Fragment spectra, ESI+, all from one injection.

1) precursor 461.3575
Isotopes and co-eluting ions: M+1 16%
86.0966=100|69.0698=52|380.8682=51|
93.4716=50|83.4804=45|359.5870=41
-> The ion is C24H49N2O6+. A better scan would help confirm this. Much of the strong signal is not assigned to this ion. tR 332 s. Energy setting: 50.

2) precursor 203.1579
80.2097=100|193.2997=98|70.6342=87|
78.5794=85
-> Best ion formula, uncertain: C9H20N3O2+. What was isolated is the M+1 isotope of that ion. tR 332 s. Energy setting: 50.

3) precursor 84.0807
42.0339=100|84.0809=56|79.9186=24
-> The ion is C5H10N+. A better scan would help confirm this. Confidence 0.98. tR 332 s. Energy setting: 50.
Annotated peaks: 42.0339: C2H4N+ (loss of C3H6); 84.0809: C5H10N+ precursor

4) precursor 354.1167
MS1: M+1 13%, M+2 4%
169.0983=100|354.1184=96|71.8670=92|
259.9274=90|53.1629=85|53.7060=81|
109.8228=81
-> The ion is C12H21KN5O5+. This ion alone may not settle the call. Much of the strong signal is not assigned to this ion. tR 332 s. Energy setting: 50.

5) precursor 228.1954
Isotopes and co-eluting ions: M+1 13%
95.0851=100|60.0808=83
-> Ion C13H26NO2+, likely [M+H]+ of C13H25NO2; structure open. A better scan would help confirm this. Confidence 0.71. tR 332 s. Energy setting: 50.
Chance of each structure for C13H22O2 [M+NH4]+: Neryl propionate, CCC(=O)OCC=C(C)CCC=C(C)C, p=0.13; other, p=0.87
Annotated peaks: 60.0808: C3H10N+; 95.0851: C7H11+

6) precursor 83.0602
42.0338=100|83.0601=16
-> The ion is C4H7N2+. A better scan would help confirm this. Confidence 0.98. tR 332 s. Energy setting: 50.
Annotated peaks: 42.0338: C2H4N+ (loss of C2H3N); 83.0601: C4H7N2+ precursor

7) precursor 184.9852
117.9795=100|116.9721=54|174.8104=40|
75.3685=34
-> Likely inorganic or metal-containing ion. A better scan would help confirm this. Confidence 0.78. tR 333 s. Energy setting: 50.

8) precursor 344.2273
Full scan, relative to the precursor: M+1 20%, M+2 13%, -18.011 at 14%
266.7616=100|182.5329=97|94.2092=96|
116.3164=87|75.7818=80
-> Best ion formula, uncertain: C14H34NO8+. A better scan would help confirm this. Much of the strong signal is not assigned to this ion. tR 333 s. Energy setting: 50.

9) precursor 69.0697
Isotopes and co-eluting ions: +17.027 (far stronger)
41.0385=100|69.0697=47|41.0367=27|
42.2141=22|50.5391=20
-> The ion is C5H9+. A better scan would help confirm this. Confidence 0.93. tR 333 s. Energy setting: 50.
Annotated peaks: 41.0385: C3H5+ (loss of C2H4); 69.0697: C5H9+ precursor

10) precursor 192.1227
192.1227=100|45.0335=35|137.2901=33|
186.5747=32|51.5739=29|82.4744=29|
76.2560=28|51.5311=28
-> The ion is C8H18NO4+. A better scan would help confirm this. Much of the strong signal is not assigned to this ion. tR 333 s. Energy setting: 50.

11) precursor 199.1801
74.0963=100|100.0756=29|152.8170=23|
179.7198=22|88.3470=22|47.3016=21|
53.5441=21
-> Ion C11H23N2O+, likely [M+H]+ of C11H22N2O; structure open. Likely class: Organic carbonic acids and derivatives. Confidence 0.92. tR 333 s. Energy setting: 50.
Chance of each structure for C11H22N2O [M+H]+: 3-cyclohexyl-1,1-diethylurea, CCN(CC)C(=O)NC1CCCCC1, p=0.40; other, p=0.60
Annotated peaks: 74.0963: C4H12N+; 100.0756: C5H10NO+ (loss of C6H13N)

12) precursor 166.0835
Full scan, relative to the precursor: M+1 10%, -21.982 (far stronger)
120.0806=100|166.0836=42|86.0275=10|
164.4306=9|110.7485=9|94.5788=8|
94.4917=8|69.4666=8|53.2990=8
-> The ion is C7H13NNaO2+. This ion alone may not settle the call. tR 334 s. Energy setting: 50.

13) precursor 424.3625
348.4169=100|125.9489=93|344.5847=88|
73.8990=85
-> Best ion formula, uncertain: C22H50NO6+. A better scan would help confirm this. Much of the strong signal is not assigned to this ion. tR 334 s. Energy setting: 50.

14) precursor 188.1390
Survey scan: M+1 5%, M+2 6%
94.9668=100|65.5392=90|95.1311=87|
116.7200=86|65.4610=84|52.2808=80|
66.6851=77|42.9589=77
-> Best ion formula, uncertain: C8H18N3O2+. Much of the strong signal is not assigned to this ion. tR 334 s. Energy setting: 50.

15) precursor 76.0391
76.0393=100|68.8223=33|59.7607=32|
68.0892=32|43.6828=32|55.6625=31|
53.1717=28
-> The ion is C2H6NO2+. A better scan would help confirm this. Much of the strong signal is not assigned to this ion. tR 334 s. Energy setting: 50.

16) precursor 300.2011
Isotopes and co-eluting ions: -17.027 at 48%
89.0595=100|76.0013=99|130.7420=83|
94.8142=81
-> Best ion formula, uncertain: C12H30NO7+. This ion alone may not settle the call. Much of the strong signal is not assigned to this ion. tR 334 s. Energy setting: 50.

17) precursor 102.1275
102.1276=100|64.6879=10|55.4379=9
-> The ion is C6H16N+. A better scan would help confirm this. tR 334 s. Energy setting: 50.

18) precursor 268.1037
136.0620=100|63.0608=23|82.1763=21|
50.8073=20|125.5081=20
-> Best ion formula, uncertain: C10H14N5O4+. Confidence 0.81. tR 334 s. Energy setting: 50.
Annotated peaks: 136.0620: C5H6N5+

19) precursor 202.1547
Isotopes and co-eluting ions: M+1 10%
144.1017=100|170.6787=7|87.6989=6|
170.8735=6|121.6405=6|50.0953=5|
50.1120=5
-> The ion is C9H20N3O2+. A better scan would help confirm this. Confidence 0.95. tR 335 s. Energy setting: 50.
Annotated peaks: 144.1017: C7H14NO2+ (loss of C2H6N2)

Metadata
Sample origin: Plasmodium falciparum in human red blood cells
Instrument: Thermo Orbitrap Exploris 240
Dose: 41 µM
Health: infected
Material: red blood cells
Time: 8 h
Strain: PfD7-GFP
Sample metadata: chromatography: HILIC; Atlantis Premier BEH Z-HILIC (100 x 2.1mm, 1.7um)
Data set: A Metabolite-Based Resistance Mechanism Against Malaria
